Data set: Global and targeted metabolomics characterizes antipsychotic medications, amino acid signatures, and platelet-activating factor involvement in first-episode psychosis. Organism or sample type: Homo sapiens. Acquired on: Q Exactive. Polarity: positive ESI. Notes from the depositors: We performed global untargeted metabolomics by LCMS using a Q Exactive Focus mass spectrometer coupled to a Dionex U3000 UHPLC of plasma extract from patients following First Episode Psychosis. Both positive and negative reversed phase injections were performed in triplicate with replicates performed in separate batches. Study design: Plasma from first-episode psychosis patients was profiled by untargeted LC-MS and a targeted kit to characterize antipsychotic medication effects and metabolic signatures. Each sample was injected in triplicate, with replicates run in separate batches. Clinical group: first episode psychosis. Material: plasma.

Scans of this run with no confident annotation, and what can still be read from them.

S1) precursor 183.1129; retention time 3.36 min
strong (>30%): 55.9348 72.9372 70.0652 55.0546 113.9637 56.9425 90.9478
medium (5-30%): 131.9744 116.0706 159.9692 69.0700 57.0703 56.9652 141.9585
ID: Best ion formula, uncertain: C9H15N2O2+. Another ion of the same compound would help confirm this. Much of the strong signal is not assigned to this ion.

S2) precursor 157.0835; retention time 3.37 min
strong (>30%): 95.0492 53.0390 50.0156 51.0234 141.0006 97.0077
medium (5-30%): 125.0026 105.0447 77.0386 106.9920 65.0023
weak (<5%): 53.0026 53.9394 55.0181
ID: Best ion formula, uncertain: C6H14NaO3+. The call may need more than this one scan.

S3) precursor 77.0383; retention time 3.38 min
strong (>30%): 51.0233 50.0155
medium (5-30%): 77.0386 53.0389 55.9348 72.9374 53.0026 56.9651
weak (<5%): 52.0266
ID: [M+H-H2O]+ of C6H6O; best candidate, uncertain: Phenol, Oc1ccccc1.
Fragment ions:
50.0155 C4H2+•
51.0233 C4H3+ loss of C2H2
77.0386 C6H5+ (precursor)
Structure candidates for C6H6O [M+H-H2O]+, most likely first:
Phenol, Oc1ccccc1: 0.68
none of these: 0.32

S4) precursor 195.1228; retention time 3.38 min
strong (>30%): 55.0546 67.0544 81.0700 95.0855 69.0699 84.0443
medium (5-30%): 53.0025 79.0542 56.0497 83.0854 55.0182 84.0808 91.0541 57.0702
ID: By mass alone: 84.0808 C5H10N+, 84.0443 C4H6NO+, 57.0702 C4H9+, 56.0497 C3H6N+. Commonly read as 84.0443 (glutamate or glutamine fragment), though other structures fit.

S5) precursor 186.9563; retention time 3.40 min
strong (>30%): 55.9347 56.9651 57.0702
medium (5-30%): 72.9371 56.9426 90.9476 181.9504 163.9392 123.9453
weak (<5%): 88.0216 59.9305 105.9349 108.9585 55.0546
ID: Likely inorganic or metal-containing ion.

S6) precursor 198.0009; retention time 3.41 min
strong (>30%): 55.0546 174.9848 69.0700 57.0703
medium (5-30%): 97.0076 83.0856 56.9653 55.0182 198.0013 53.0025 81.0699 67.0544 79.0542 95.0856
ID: Not annotated.

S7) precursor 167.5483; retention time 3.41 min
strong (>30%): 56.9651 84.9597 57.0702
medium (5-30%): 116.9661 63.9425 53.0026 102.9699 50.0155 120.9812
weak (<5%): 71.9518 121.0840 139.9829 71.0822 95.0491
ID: Likely inorganic or metal-containing ion.

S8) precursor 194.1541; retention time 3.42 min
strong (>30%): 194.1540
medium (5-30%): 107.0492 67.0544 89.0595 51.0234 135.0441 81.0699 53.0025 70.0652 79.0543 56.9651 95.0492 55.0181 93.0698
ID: Best ion formula, uncertain: C12H20NO+. This scan alone may not settle the call.
Fragment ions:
51.0234 C4H3+
53.0025 C3HO+
55.0181 C3H3O+
67.0544 C5H7+
70.0652 C4H8N+
79.0543 C6H7+
81.0699 C6H9+
93.0698 C7H9+
95.0492 C6H7O+ loss of C6H13N
107.0492 C7H7O+ loss of C5H13N
194.1540 C12H20NO+ (precursor)
